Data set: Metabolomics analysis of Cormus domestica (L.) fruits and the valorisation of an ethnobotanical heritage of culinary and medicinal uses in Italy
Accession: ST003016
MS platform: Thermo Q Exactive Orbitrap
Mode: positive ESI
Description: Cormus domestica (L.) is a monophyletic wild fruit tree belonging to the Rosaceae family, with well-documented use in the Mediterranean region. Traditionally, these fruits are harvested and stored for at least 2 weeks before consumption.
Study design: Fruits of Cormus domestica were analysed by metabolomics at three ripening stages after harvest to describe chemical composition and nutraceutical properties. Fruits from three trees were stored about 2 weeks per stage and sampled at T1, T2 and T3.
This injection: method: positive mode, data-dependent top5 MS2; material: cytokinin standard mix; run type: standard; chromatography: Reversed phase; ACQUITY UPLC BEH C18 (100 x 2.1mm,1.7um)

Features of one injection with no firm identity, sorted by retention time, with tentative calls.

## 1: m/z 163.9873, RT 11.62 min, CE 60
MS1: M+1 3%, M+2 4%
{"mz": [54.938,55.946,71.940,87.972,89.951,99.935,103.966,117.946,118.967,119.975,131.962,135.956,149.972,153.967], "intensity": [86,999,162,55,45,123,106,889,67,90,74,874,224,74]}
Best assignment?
Likely inorganic or metal-containing ion. (p = 0.80)

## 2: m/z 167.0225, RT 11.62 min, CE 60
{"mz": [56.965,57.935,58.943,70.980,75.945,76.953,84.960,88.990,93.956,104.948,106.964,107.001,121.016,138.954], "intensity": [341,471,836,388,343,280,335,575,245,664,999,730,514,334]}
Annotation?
Likely inorganic or metal-containing ion. (p = 0.80) The spectrum may be mixed.

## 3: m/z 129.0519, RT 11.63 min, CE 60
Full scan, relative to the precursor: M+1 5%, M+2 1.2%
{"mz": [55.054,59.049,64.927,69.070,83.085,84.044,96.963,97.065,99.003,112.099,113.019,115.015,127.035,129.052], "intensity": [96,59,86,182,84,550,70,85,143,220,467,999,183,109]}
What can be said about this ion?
Best ion formula, uncertain: C4H10NaO3+. A better scan would help confirm this. Some main peaks are unassigned, so the spectrum may be mixed.

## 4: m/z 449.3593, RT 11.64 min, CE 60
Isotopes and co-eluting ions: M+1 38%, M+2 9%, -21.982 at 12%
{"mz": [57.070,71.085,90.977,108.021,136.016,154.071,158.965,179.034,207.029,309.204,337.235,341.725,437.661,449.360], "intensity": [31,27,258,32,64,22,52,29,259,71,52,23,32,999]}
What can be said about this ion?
Best ion formula, uncertain: C26H50NaO4+. A better scan would help confirm this.

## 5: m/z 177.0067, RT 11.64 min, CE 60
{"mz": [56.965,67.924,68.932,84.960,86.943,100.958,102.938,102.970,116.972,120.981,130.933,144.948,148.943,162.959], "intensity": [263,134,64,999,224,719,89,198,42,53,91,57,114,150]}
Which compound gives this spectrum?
Likely inorganic or metal-containing ion. (p = 0.80) The spectrum may be mixed.

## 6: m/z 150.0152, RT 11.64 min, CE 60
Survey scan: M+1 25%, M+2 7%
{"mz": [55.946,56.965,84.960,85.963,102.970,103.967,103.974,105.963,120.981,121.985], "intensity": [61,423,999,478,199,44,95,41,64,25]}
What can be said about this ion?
Likely inorganic or metal-containing ion. (p = 0.80)

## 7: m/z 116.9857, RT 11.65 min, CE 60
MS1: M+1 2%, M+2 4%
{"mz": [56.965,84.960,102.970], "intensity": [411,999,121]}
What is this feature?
Likely inorganic or metal-containing ion. (p = 0.80)

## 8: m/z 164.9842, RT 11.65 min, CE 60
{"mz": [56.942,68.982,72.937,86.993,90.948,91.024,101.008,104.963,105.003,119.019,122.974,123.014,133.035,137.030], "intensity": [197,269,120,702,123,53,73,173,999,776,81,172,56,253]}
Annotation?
Likely inorganic or metal-containing ion. (p = 0.80) The spectrum may be mixed.
